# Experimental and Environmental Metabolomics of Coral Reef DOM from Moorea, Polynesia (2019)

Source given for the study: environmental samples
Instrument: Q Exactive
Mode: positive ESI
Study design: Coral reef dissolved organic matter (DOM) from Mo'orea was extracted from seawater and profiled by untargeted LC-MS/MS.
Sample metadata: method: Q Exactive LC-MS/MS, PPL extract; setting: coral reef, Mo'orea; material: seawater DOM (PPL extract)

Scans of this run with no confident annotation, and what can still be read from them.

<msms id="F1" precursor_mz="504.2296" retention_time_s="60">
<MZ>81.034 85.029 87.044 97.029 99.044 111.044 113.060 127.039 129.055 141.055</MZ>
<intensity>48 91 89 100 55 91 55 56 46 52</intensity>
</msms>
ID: Ion formula probably C19H38NO14+. Estimated probability 0.53.
Fragment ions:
- 141.055 = C7H9O3+
- 129.055 = C6H9O3+
- 127.039 = C6H7O3+
- 113.060 = C6H9O2+
- 111.044 = C6H7O2+
- 99.044 = C5H7O2+
- 97.029 = C5H5O2+
- 87.044 = C4H7O2+
- 85.029 = C4H5O2+
- 81.034 = C5H5O+

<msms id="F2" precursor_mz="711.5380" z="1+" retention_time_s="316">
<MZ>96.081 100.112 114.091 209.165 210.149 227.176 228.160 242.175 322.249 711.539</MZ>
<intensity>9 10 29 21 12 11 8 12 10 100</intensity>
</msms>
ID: Likely formula C37H70N6O7 ([M+H]+, ion C37H71N6O7+). Estimated probability 0.76.
Fragment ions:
- 711.539 = C37H71N6O7+ precursor
- 322.249 = C18H32N3O2+
- 242.175 = C13H24NO3+
- 228.160 = C12H22NO3+
- 227.176 = C12H23N2O2+
- 210.149 = C12H20NO2+
- 209.165 = C12H21N2O+
- 114.091 = C6H12NO+
- 100.112 = C6H14N+
- 96.081 = C6H10N+
Candidates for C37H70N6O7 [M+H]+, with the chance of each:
- COC(=O)CCCCCNC(=O)CCCCCNC(=O)CCCCCNC(=O)CCCCCNC(=O)CCCCCNC(=O)CCCCCN (in silico) (0.17)
- not listed (0.83)

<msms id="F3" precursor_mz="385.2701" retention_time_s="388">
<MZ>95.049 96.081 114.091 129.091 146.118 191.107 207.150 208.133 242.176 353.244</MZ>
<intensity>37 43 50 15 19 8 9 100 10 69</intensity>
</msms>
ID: Likely formula C20H36N2O5 ([M+H]+, ion C20H37N2O5+). Likely class: Fatty Acyls. Estimated probability 0.86.
Fragment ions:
- 353.244 = C19H33N2O4+ loss of CH4O
- 242.176 = C13H24NO3+ loss of C7H13NO2
- 208.133 = C12H18NO2+ loss of C8H19NO3
- 207.150 = C12H19N2O+ loss of C8H18O4
- 191.107 = C12H15O2+ loss of C8H22N2O3
- 146.118 = C7H16NO2+
- 129.091 = C7H13O2+
- 114.091 = C6H12NO+
- 96.081 = C6H10N+
- 95.049 = C6H7O+

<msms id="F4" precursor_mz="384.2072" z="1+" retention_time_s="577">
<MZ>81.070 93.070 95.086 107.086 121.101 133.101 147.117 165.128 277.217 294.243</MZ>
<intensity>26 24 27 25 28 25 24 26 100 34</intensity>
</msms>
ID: Small ions: 165.128 C11H17O+, 147.117 C11H15+, 133.101 C10H13+, 121.101 C9H13+, 107.086 C8H11+, 95.086 C7H11+, 93.070 C7H9+, 81.070 C6H9+. No confident formula. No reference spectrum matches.

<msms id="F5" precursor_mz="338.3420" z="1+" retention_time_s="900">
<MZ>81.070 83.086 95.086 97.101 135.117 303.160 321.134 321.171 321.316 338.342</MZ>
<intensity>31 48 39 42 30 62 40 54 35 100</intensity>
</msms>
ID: The ion is C22H44NO+. Estimated probability 1.00.
Fragment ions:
- 338.342 = C22H44NO+ precursor
- 321.316 = C22H41O+ loss of NH3
- 135.117 = C10H15+
- 97.101 = C7H13+
- 95.086 = C7H11+
- 83.086 = C6H11+
- 81.070 = C6H9+
